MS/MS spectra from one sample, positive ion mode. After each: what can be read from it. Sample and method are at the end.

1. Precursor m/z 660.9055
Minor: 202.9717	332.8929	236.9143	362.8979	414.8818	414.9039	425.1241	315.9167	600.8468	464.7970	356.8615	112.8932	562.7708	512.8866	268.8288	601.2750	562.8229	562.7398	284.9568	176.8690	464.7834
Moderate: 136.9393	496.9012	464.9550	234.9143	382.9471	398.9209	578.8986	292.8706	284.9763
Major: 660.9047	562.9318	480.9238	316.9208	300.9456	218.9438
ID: Likely inorganic or metal-containing ion. It comes off at 27 s.

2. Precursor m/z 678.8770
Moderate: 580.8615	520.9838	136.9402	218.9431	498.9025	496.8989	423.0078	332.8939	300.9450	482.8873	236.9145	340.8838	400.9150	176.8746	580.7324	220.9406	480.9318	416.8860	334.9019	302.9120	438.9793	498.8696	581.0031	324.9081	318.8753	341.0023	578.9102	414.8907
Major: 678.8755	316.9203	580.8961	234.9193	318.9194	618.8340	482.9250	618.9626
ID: Likely inorganic or metal-containing ion. This scan alone may not settle the call. It comes off at 27 s.

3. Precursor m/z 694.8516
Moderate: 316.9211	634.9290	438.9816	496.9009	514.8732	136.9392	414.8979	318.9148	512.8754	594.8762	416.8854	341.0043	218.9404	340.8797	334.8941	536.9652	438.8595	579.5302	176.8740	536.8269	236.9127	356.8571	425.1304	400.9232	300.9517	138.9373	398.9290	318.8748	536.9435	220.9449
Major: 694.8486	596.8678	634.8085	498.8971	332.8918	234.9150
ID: Likely inorganic or metal-containing ion. It comes off at 27 s.

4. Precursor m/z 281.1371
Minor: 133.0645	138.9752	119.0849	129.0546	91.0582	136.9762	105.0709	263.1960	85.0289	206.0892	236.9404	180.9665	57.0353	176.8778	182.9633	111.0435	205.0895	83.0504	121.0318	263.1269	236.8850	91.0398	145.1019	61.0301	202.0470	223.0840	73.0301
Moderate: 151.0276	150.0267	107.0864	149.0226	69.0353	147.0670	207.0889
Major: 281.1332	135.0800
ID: Losses from the precursor: C6H10O4 to 135.0800. Fragments with one fitting formula: 119.0849 C9H11+, 107.0864 C8H11+. No formula scored well. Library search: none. It comes off at 29 s.

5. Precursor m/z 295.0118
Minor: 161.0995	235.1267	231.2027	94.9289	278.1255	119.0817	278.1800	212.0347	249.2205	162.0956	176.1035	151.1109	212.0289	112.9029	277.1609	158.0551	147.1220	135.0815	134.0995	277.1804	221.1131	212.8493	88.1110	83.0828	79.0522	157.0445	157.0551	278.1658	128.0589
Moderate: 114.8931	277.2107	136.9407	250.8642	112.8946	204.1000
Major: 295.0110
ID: Likely inorganic or metal-containing ion. This scan alone may not settle the call. It comes off at 29 s.

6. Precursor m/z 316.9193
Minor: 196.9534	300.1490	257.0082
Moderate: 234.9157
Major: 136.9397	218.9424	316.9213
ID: Reads as salt cluster ion (C4H9O8PNaK2+). It comes off at 29 s.

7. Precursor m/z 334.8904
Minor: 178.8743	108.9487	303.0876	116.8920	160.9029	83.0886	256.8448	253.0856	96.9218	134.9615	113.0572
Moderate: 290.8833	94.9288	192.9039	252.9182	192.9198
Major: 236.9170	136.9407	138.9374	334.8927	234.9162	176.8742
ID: Likely inorganic or metal-containing ion. It comes off at 29 s.

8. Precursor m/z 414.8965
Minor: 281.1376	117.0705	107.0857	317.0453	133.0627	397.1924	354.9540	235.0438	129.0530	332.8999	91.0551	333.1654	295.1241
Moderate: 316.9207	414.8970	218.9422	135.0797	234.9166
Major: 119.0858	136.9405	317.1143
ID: Likely inorganic or metal-containing ion. This scan alone may not settle the call. It comes off at 30 s.

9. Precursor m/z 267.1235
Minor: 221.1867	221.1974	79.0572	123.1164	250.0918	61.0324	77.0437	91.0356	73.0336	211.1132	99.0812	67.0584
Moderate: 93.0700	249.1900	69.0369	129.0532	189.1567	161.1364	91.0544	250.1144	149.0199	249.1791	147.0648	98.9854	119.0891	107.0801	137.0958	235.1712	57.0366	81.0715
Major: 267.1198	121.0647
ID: Losses from the precursor: C6H10O4 to 121.0647. Fragments with one fitting formula: 123.1164 C9H15+, 93.0700 C7H9+, 91.0544 C7H7+. Commonly read as 91.0544 (benzyl or tropylium), though other structures fit. No formula scored well. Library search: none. It comes off at 33 s.

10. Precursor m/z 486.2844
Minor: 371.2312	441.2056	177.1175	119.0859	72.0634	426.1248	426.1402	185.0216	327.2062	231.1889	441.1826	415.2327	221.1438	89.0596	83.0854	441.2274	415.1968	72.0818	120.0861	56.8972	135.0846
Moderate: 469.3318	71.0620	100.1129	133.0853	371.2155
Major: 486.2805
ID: Fragments with one fitting formula: 119.0859 C9H11+, 100.1129 C6H14N+, 89.0596 C4H9O2+, 83.0854 C6H11+. No formula scored well. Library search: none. It comes off at 34 s.

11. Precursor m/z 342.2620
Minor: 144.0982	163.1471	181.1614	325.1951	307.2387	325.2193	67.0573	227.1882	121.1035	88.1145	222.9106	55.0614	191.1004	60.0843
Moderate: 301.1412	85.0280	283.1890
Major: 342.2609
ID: Best ion formula, uncertain: C19H36NO4+. It comes off at 36 s.
Peak formulas, by exact mass: 85.0280 = C4H5O2+; 163.1471 = C12H19+ (C7H17NO4 lost); 283.1890 = C16H27O4+ (C3H9N lost); 342.2609 = C19H36NO4+ (precursor)

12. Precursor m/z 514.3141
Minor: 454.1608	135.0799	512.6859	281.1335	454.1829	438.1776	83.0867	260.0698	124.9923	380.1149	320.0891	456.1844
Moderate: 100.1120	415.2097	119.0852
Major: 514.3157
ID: Fragments with one fitting formula: 119.0852 C9H11+, 100.1120 C6H14N+. Tentative formulas, best first: C30H44NO6+, score 0.29. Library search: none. It comes off at 37 s.

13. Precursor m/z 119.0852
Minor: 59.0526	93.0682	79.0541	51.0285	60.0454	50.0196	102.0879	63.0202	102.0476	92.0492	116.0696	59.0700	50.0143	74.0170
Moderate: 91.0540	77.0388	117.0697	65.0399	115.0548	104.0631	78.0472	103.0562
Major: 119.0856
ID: Best ion formula, uncertain: C9H11+. This spectrum alone may not be enough to confirm it. It comes off at 38 s.
Peak formulas, by exact mass: 77.0388 = C6H5+ (C3H6 lost); 78.0472 = C6H6+•; 79.0541 = C6H7+ (C3H4 lost); 91.0540 = C7H7+ (C2H4 lost); 119.0856 = C9H11+ (precursor)

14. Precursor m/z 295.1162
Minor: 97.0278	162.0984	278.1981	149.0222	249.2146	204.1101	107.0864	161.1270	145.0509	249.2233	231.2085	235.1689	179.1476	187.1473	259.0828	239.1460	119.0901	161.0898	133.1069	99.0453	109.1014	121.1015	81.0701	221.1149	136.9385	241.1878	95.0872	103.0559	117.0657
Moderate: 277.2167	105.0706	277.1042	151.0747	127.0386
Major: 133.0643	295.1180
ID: Best ion formula, uncertain: C15H19O6+. This scan alone may not settle the call. It comes off at 41 s.
Peak formulas, by exact mass: 97.0278 = C5H5O2+ (C10H14O4 lost); 105.0706 = C8H9+ (C7H10O6 lost); 127.0386 = C6H7O3+ (C9H12O3 lost); 133.0643 = C9H9O+ (C6H10O5 lost); 151.0747 = C9H11O2+ (C6H8O4 lost); 295.1180 = C15H19O6+ (precursor)

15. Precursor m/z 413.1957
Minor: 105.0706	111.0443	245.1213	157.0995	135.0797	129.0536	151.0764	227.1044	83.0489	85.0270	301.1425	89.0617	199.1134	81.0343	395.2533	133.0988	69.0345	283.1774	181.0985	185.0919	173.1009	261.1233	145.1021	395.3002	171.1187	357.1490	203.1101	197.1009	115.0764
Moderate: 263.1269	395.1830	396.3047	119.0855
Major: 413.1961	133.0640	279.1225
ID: Likely formula C24H28O6 ([M+H]+, ion C24H29O6+). It comes off at 47 s.
Peak formulas, by exact mass: 105.0706 = C8H9+; 111.0443 = C6H7O2+; 119.0855 = C9H11+; 133.0640 = C9H9O+; 263.1269 = C15H19O4+ (C9H10O2 lost); 279.1225 = C15H19O5+ (C9H10O lost); 395.1830 = C24H27O5+ (H2O lost); 413.1961 = C24H29O6+ (precursor)

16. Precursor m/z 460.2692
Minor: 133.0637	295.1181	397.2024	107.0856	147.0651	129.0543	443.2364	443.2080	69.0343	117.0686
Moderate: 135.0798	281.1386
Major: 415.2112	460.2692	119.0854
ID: Best ion formula, uncertain: C26H38NO6+. It comes off at 49 s.
Peak formulas, by exact mass: 119.0854 = C9H11+; 133.0637 = C9H9O+; 135.0798 = C9H11O+; 281.1386 = C15H21O5+ (C11H17NO lost); 415.2112 = C24H31O6+ (C2H7N lost); 460.2692 = C26H38NO6+ (precursor)

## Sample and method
Organism: Mus musculus
Sample metadata: material: sciatic nerve; time: 16 weeks of age; strain: C57BL/6; treatment: high-fat diet
Data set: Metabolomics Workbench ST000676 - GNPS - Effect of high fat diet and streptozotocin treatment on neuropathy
